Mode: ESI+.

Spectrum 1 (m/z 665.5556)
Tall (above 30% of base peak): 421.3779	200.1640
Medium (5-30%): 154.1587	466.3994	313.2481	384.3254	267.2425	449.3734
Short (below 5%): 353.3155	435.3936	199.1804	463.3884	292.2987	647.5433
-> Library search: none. Candidate ion formulas, none certain: C38H73N4O5+ 0.29. By mass alone: 154.1587 C10H20N+. It comes off at 848 s.

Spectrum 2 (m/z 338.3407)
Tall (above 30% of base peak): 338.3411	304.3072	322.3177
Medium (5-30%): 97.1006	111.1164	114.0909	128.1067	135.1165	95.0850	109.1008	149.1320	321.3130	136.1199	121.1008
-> Ion formula C22H44NO+; adduct and structure open. Confidence 0.92. It comes off at 859 s.
Fragment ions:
338.3411: C22H44NO+ precursor
321.3130: C22H41O+
149.1320: C11H17+
135.1165: C10H15+
128.1067: C7H14NO+
121.1008: C9H13+
114.0909: C6H12NO+
111.1164: C8H15+
109.1008: C8H13+
97.1006: C7H13+
95.0850: C7H11+

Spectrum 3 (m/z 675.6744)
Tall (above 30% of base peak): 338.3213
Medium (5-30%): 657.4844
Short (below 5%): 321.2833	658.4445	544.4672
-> Ion formula probably C44H87N2O2+. This ion alone may not settle the call. Much of the strong signal is not assigned to this ion. It comes off at 861 s.

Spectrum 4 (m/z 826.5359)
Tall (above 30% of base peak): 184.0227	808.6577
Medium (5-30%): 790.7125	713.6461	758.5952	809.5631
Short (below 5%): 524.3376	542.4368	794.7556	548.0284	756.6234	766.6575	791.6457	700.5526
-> Probably PC 40:10, C48H76NO8P, as [M+H]+. Confidence 0.74. It comes off at 868 s.
Fragment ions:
184.0227: C7H6NO5+

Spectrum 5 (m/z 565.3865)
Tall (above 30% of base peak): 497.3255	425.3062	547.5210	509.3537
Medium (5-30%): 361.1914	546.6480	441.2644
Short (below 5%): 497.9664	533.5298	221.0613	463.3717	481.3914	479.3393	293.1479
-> Ion formula probably C36H53O5+. This scan alone may not settle the call. It comes off at 871 s.

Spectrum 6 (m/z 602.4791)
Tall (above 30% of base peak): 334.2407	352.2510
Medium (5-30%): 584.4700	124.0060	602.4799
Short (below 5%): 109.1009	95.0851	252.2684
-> Ion formula probably C34H68NO5S+. This scan alone may not settle the call. Confidence 0.69. It comes off at 872 s.
Fragment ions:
602.4799: C34H68NO5S+ precursor
584.4700: C34H66NO4S+
352.2510: C17H38NO4S+
334.2407: C17H36NO3S+
124.0060: C2H6NO3S+

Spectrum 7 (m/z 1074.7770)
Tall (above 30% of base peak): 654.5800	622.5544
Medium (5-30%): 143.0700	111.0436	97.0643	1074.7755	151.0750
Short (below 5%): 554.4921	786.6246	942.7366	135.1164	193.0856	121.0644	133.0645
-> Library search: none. No confident formula. By mass alone: 151.0750 C9H11O2+, 143.0700 C7H11O3+, 111.0436 C6H7O2+, 97.0643 C6H9O+. It comes off at 873 s.

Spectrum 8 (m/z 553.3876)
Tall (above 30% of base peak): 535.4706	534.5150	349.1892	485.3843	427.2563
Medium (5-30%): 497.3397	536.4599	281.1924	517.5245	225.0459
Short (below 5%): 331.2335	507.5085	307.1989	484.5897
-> Ion formula probably C35H53O5+. This scan alone may not settle the call. Much of the strong signal is not assigned to this ion. It comes off at 873 s.

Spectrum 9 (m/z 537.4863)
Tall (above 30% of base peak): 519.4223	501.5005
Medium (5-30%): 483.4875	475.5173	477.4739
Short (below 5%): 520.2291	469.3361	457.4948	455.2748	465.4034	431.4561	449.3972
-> Ion formula C34H65O4+; adduct and structure open. This scan alone may not settle the call. Much of the strong signal is not assigned to this ion. It comes off at 878 s.

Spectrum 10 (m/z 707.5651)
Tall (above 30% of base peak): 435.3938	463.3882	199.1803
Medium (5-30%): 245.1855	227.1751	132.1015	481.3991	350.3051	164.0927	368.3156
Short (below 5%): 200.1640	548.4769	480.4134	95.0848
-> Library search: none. Candidate ion formulas, none certain: C40H75N4O6+ 0.12. By mass alone: 164.0927 C7H10N5+, 132.1015 C6H14NO2+. It comes off at 879 s.

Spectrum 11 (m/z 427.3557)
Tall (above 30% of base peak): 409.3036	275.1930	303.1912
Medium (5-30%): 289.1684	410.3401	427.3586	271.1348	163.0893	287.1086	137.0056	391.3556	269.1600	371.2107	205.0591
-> Ion formula C29H47O2+; adduct and structure open. This scan alone may not settle the call. Much of the strong signal is not assigned to this ion. It comes off at 880 s.

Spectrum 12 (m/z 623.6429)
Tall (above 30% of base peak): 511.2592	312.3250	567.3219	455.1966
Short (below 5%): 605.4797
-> Ion formula probably C40H83N2O2+. This scan alone may not settle the call. Much of the strong signal is not assigned to this ion. It comes off at 882 s.

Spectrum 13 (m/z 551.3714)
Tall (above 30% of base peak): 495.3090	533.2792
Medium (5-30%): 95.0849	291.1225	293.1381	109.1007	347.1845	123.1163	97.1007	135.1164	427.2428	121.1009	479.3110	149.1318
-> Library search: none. No confident formula. Neutral losses: C4H8 to 495.3090. By mass alone: 149.1318 C11H17+, 135.1164 C10H15+, 123.1163 C9H15+, 121.1009 C9H13+, 109.1007 C8H13+, 97.1007 C7H13+, 95.0849 C7H11+. It comes off at 888 s.

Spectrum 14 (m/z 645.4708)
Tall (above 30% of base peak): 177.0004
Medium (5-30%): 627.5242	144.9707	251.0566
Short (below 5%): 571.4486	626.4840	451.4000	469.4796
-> Ion formula probably C39H65O7+. This scan alone may not settle the call. Much of the strong signal is not assigned to this ion. It comes off at 893 s.

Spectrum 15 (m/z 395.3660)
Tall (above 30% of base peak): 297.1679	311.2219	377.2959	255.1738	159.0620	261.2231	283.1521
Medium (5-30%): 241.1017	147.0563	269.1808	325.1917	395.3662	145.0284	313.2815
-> Ion formula probably C29H47+. This scan alone may not settle the call. Much of the strong signal is not assigned to this ion. It comes off at 909 s.

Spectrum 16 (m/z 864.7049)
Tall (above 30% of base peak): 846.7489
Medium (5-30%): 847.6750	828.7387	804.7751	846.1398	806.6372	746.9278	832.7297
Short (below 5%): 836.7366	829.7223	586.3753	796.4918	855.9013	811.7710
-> Ion formula probably C55H94NO6+. Much of the strong signal is not assigned to this ion. It comes off at 915 s.

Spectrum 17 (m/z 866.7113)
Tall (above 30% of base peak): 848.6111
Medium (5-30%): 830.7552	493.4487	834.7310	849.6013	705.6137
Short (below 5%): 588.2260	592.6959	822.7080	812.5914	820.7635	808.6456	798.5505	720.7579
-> Ion formula probably C55H94NO6+. The selected precursor is its M+2 isotope peak. It comes off at 919 s.

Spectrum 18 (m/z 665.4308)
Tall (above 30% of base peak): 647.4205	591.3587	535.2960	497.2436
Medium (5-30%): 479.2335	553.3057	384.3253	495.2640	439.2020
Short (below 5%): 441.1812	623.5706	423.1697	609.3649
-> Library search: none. Candidate ion formulas, none certain: C31H61N4O11+ 0.33. Neutral losses: H2O to 647.4205. It comes off at 919 s.

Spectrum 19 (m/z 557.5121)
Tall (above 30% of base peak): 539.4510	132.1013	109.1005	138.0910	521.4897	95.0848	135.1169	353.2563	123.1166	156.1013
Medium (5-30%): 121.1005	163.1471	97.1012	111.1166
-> Ion formula probably C34H69O5+. It comes off at 921 s.

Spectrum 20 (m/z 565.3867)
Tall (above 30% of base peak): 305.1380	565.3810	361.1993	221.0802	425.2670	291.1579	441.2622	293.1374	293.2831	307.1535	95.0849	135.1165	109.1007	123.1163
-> Ion formula probably C36H53O5+. Confidence 0.55. It comes off at 921 s.
Fragment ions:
565.3810: C36H53O5+ precursor
441.2622: C27H37O5+
425.2670: C27H37O4+
361.1993: C21H29O5+
307.1535: C17H23O5+
305.1380: C17H21O5+
293.2831: C20H37O+
293.1374: C16H21O5+
291.1579: C17H23O4+
221.0802: C12H13O4+
135.1165: C10H15+
123.1163: C9H15+
109.1007: C8H13+
95.0849: C7H11+

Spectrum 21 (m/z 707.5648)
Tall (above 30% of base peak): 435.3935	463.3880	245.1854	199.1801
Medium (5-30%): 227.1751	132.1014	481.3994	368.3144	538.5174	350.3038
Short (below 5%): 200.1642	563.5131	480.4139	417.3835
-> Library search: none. Candidate ion formulas, none certain: C40H75N4O6+ 0.09. By mass alone: 132.1014 C6H14NO2+. It comes off at 921 s.

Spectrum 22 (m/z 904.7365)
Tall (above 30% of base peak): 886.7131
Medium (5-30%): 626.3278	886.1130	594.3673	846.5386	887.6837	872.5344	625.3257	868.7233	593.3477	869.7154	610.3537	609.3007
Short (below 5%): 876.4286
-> Ion formula probably C58H98NO6+. It comes off at 925 s.

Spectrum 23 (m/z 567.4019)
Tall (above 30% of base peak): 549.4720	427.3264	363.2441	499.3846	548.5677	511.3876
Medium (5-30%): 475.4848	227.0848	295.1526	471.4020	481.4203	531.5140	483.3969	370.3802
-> Ion formula probably C36H55O5+. This scan alone may not settle the call. Much of the strong signal is not assigned to this ion. It comes off at 927 s.

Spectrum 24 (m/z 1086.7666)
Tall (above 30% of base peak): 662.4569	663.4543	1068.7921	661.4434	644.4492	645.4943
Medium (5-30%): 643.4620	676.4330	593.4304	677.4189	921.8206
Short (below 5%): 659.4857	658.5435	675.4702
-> Ion formula probably C70H104NO8+. This ion alone may not settle the call. Confidence 0.68. It comes off at 927 s.
Fragment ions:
677.4189: C45H57O5+
676.4330: C45H58NO4+
663.4543: C49H59O+
662.4569: C45H60NO3+
661.4434: C42H61O6+
659.4857: C40H67O7+
645.4943: C39H67NO6+•
644.4492: C38H62NO7+

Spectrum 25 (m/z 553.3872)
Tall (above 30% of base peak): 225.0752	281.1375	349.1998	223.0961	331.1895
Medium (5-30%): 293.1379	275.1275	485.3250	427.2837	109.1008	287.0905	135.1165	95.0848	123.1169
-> Likely formula C35H52O5 ([M+H]+, ion C35H53O5+). Likely class: Prenol lipids. Confidence 0.77. It comes off at 930 s.
Fragment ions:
485.3250: C30H45O5+
427.2837: C27H39O4+
349.1998: C20H29O5+
331.1895: C20H27O4+
293.1379: C16H21O5+
287.0905: C16H15O5+
281.1375: C15H21O5+
275.1275: C16H19O4+
225.0752: C11H13O5+
223.0961: C12H15O4+
135.1165: C10H15+
123.1169: C9H15+
109.1008: C8H13+
95.0848: C7H11+

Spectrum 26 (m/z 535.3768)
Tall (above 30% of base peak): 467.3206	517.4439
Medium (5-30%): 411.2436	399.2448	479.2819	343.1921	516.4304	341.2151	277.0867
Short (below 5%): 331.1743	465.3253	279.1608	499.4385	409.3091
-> Ion formula probably C35H51O4+. This scan alone may not settle the call. Much of the strong signal is not assigned to this ion. It comes off at 933 s.

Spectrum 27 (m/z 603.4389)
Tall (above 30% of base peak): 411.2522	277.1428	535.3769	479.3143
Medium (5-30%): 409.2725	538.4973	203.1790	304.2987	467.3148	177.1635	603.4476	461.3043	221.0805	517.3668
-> Ion formula probably C40H59O4+. Confidence 0.51. It comes off at 939 s.
Fragment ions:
535.3769: C35H51O4+
517.3668: C35H49O3+
479.3143: C31H43O4+
467.3148: C30H43O4+
461.3043: C31H41O3+
411.2522: C26H35O4+
409.2725: C27H37O3+
277.1428: C16H21O4+
221.0805: C12H13O4+
203.1790: C15H23+
177.1635: C13H21+

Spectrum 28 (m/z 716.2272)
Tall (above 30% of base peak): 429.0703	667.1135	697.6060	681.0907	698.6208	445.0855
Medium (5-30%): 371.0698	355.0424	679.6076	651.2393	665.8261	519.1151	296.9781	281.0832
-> Reads as siloxane background ion. This scan alone may not settle the call. Confidence 0.93. It comes off at 940 s.

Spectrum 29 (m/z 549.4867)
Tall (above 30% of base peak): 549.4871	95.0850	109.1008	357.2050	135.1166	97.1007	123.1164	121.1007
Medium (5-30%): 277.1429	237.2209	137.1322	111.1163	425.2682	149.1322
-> Ion formula probably C35H65O4+. This scan alone may not settle the call. Confidence 0.77. It comes off at 943 s.
Fragment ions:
549.4871: C35H65O4+ precursor
237.2209: C16H29O+
149.1322: C11H17+
137.1322: C10H17+
135.1166: C10H15+
123.1164: C9H15+
121.1007: C9H13+
111.1163: C8H15+
109.1008: C8H13+
97.1007: C7H13+
95.0850: C7H11+

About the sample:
Source given for the study: soil microbial community
MS platform: LTQ Orbitrap Velos Pro
Time: 0 min after wet-up
Material: arid grassland soil
Treatment: dry soil, no rewetting
Method: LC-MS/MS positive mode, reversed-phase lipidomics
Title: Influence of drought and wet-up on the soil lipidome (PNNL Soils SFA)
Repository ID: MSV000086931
